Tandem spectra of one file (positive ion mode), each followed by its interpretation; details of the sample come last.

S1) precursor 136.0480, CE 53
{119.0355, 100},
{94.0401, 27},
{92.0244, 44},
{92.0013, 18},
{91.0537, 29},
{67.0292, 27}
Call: Best ion formula, uncertain: C4H7N3NaO+. This ion alone may not settle the call. The spectrum may be mixed. tR 20.5 min.

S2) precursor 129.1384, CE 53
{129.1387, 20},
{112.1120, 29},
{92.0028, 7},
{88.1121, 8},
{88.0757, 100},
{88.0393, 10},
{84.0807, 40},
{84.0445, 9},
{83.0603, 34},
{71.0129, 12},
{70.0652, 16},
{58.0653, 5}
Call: C7H17N2+; most likely C7H16N2 as [M+H]+. No structure assigned. Some main peaks are unassigned, so the spectrum may be mixed. The spectrum may be mixed. tR 20.5 min.

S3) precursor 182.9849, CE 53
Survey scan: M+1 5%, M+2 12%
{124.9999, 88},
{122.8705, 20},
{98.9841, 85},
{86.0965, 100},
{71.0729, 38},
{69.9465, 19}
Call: Reads as inorganic or metal-containing ion. This scan alone may not settle the call. Estimated probability 0.78. tR 20.6 min.

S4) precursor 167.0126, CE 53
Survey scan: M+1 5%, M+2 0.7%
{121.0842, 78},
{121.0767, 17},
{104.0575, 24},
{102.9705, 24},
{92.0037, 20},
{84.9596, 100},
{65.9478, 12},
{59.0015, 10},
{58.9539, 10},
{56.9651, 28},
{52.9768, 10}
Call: Reads as inorganic or metal-containing ion. This scan alone may not settle the call. Estimated probability 0.78. tR 20.6 min.

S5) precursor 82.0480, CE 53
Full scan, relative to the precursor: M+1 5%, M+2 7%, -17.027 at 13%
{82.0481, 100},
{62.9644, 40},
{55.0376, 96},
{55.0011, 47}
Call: Ion formula C4H5N2+; adduct and structure open. What was isolated is the M+1 isotope of that ion. tR 20.6 min.

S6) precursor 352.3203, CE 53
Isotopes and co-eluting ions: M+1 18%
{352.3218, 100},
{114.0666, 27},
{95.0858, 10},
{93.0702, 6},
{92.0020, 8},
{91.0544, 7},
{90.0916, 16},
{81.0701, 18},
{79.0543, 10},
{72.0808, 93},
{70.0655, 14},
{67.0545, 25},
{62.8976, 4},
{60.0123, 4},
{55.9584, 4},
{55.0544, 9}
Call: [M+H]+ of C22H41NO2; a weak lead is 2-(dimethylamino)ethyl (9Z,12Z)-octadeca-9,12-dienoate, CCCCCC=CCC=CCCCCCCCC(=O)OCCN(C)C or something close to it. Class: Fatty Acyls. Estimated probability 0.55. tR 20.6 min.
Possible structures for C22H41NO2 [M+H]+ (probability): 2-(dimethylamino)ethyl (9Z,12Z)-octadeca-9,12-dienoate, CCCCCC=CCC=CCCCCCCCC(=O)OCCN(C)C: 0.55; N-(1-hydroxybutan-2-yl)octadeca-9,12-dienamide, CCCCCC=CCC=CCCCCCCCC(=O)NC(CC)CO: 0.05; other: 0.40
Assigned peaks: 55.0544 C4H7+; 67.0545 C5H7+; 70.0655 C4H8N+; 72.0808 C4H10N+; 79.0543 C6H7+; 81.0701 C6H9+; 90.0916 C4H12NO+; 91.0544 C7H7+; 93.0702 C7H9+; 95.0858 C7H11+; 352.3218 C22H42NO2+ precursor

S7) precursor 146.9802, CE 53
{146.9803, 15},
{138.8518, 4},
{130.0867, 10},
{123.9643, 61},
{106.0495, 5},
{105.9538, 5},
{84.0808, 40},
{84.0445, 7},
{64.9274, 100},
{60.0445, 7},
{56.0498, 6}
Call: Reads as inorganic or metal-containing ion. Estimated probability 0.80. The spectrum may be mixed. tR 20.6 min.

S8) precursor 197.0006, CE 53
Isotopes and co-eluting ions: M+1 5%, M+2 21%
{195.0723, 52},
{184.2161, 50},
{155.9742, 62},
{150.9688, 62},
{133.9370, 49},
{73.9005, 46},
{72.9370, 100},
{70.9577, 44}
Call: Reads as inorganic or metal-containing ion. Estimated probability 0.65. tR 20.6 min.

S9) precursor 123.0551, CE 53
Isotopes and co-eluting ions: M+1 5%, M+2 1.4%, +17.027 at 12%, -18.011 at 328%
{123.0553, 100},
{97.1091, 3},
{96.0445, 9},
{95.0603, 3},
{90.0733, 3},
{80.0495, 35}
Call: [M+H]+ of C6H6N2O, probably Nicotinamide, NC(=O)c1cccnc1. Class: Pyridines and derivatives. Estimated probability 0.71. tR 20.6 min.
Possible structures for C6H6N2O [M+H]+ (probability): Nicotinamide, NC(=O)c1cccnc1: 0.71; Isonicotinamide, NC(=O)c1ccncc1: 0.04; other: 0.25
Assigned peaks: 80.0495 C5H6N+ (loss of HNCO); 95.0603 C5H7N2+ (loss of CO); 96.0445 C5H6NO+ (loss of HCN); 123.0553 C6H7N2O+ precursor

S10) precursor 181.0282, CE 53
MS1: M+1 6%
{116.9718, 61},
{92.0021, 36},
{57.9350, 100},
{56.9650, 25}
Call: Reads as inorganic or metal-containing ion. Estimated probability 0.80. tR 20.7 min.

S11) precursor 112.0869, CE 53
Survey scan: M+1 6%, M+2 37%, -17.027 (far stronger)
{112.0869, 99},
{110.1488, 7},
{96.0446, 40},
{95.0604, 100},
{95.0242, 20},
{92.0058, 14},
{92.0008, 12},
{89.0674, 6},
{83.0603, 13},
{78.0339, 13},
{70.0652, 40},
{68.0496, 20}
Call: Ion formula C5H10N3+; adduct and structure open. This scan alone may not settle the call. Estimated probability 0.98. tR 20.7 min.
Possible structures for C5H9N3 [M+H]+ (probability): 2,5-dihydropyrrole-1-carboximidamide, N=C(N)N1CC=CC1: 0.26; 5-imino-3,4-dihydro-2H-pyridin-6-amine, N=C1CCCN=C1N: 0.06; other: 0.68
Assigned peaks: 68.0496 C4H6N+ (loss of CH4N2); 70.0652 C4H8N+ (loss of CH2N2); 83.0603 C4H7N2+ (loss of CH3N); 95.0604 C5H7N2+ (loss of NH3); 112.0869 C5H10N3+ precursor

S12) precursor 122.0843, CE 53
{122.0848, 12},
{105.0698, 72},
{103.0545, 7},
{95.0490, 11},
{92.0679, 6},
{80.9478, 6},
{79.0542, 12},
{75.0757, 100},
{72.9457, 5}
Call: Fragments with one fitting formula: 79.0542 C6H7+. The spectrum may be mixed. tR 20.7 min.

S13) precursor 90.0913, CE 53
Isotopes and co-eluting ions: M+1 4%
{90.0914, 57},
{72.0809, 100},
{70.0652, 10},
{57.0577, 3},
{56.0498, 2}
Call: [M+H]+ of C4H11NO, probably Dimethylethanolamine, CN(C)CCO. Class: Organonitrogen compounds. Estimated probability 0.77. tR 20.7 min.
Possible structures for C4H11NO [M+H]+ (probability): Dimethylethanolamine, CN(C)CCO: 0.77; other: 0.23
Assigned peaks: 72.0809 C4H10N+ (loss of H2O); 90.0914 C4H12NO+ precursor

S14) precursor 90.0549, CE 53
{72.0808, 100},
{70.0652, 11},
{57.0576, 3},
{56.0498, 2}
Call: Ion formula C3H8NO2+; adduct and structure open. Some main peaks are unassigned, so the spectrum may be mixed. The spectrum may be mixed. tR 20.7 min.

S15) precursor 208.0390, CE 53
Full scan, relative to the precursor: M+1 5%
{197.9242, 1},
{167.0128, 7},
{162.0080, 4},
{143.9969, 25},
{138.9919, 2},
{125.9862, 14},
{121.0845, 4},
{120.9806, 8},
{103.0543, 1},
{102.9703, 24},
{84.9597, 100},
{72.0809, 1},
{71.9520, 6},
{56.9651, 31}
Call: Reads as inorganic or metal-containing ion. Estimated probability 0.80. tR 20.7 min.

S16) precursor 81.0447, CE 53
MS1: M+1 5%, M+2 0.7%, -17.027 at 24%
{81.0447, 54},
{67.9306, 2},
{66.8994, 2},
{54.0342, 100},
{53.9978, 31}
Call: C4H5N2+; most likely C4H4N2 as [M+H]+. No structure assigned. Estimated probability 0.81. tR 20.8 min.
Possible structures for C4H4N2 [M+H]+ (probability): Pyrimidine, c1cncnc1: 0.37; Pyrazine, c1cnccn1: 0.28; Pyridazine, c1ccnnc1: 0.11; other: 0.24
Assigned peaks: 54.0342 C3H4N+ (loss of HCN); 81.0447 C4H5N2+ precursor

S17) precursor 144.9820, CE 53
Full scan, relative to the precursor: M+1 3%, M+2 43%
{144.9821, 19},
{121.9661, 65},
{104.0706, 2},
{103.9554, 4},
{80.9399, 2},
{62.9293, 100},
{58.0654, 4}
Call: Reads as inorganic or metal-containing ion. Estimated probability 0.80. tR 20.8 min.

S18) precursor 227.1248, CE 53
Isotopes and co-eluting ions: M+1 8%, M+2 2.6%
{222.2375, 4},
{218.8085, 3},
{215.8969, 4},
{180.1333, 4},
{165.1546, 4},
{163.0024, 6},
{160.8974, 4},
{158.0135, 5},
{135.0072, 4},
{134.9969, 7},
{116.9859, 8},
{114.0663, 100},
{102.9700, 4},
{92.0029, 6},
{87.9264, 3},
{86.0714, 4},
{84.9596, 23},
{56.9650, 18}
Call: [2M+H]+ of C4H7N3O; best candidate, uncertain: Creatinine, CN1CC(=O)NC1=N. This ion alone may not settle the call. Estimated probability 0.52. tR 20.8 min.
Assigned peaks: 114.0663 C4H8N3O+

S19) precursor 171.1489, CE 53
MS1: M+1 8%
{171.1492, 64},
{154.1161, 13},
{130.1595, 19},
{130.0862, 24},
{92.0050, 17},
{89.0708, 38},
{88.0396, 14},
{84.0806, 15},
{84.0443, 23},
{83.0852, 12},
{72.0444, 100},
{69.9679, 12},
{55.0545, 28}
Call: [M+H]+ of C9H18N2O; best candidate, uncertain: 3-Cyclohexyl-1,1-dimethylurea, CN(C)C(=O)NC1CCCCC1. Estimated probability 0.60. tR 20.8 min.
Possible structures for C9H18N2O [M+H]+ (probability): 3-Cyclohexyl-1,1-dimethylurea, CN(C)C(=O)NC1CCCCC1: 0.60; N,N,4,4,6-pentamethyl-5,6-dihydro-1,3-oxazin-2-amine, CC1CC(C)(C)N=C(N(C)C)O1: 0.10; other: 0.30
Assigned peaks: 55.0545 C4H7+; 72.0444 C3H6NO+ (loss of C6H13N); 83.0852 C6H11+ (loss of C3H8N2O); 84.0443 C4H6NO+ (loss of C5H13N); 84.0806 C5H10N+ (loss of C4H9NO); 89.0708 C3H9N2O+ (loss of C6H10); 171.1492 C9H19N2O+ precursor

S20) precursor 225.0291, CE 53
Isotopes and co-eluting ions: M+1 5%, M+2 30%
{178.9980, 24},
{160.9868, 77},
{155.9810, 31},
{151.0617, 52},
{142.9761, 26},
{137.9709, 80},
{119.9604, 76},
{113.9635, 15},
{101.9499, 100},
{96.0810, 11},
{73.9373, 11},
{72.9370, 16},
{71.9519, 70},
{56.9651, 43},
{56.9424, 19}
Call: Reads as inorganic or metal-containing ion. Estimated probability 0.80. tR 20.8 min.

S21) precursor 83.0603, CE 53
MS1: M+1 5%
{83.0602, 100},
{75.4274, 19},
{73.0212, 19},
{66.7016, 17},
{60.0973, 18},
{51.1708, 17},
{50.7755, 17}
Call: Ion formula C4H7N2+; adduct and structure open. This scan alone may not settle the call. Some main peaks are unassigned, so the spectrum may be mixed. tR 20.8 min.

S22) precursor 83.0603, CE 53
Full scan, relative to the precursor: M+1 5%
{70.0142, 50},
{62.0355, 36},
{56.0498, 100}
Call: C4H7N2+; most likely C4H6N2 as [M+H]+. No structure assigned. Estimated probability 0.84. tR 20.8 min.
Possible structures for C4H6N2 [M+H]+ (probability): Fomepizole, Cc1cn[nH]c1: 0.41; 1-Methylimidazole, Cn1ccnc1: 0.10; 4-methylimidazole, Cc1cnc[nH]1: 0.05; other: 0.44
Assigned peaks: 56.0498 C3H6N+ (loss of HCN)

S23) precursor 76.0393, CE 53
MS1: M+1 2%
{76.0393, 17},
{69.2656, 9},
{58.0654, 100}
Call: Ion formula C2H6NO2+; adduct and structure open. This scan alone may not settle the call. Some main peaks are unassigned, so the spectrum may be mixed. tR 20.8 min.

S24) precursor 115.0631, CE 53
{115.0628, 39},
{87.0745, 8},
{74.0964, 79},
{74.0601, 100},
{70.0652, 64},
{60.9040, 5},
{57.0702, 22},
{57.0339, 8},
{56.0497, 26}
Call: Fragments with one fitting formula: 74.0601 C3H8NO+, 70.0652 C4H8N+, 57.0702 C4H9+, 57.0339 C3H5O+, 56.0497 C3H6N+. The spectrum may be mixed. tR 20.8 min.

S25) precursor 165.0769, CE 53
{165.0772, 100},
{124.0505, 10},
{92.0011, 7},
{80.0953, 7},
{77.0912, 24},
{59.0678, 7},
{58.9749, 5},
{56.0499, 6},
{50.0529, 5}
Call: Ion formula C7H9N4O+; adduct and structure open. This scan alone may not settle the call. tR 20.8 min.

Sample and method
Source: Mus musculus
MS platform: Thermo Q Exactive Orbitrap
Study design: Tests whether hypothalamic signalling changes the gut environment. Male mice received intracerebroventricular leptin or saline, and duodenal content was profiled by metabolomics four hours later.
Time: 4 h after injection
Material: duodenum intestinal content
Treatment: vehicle (saline)
Run details: sample source: Intestinal content; treatment group: Vehicle
Study: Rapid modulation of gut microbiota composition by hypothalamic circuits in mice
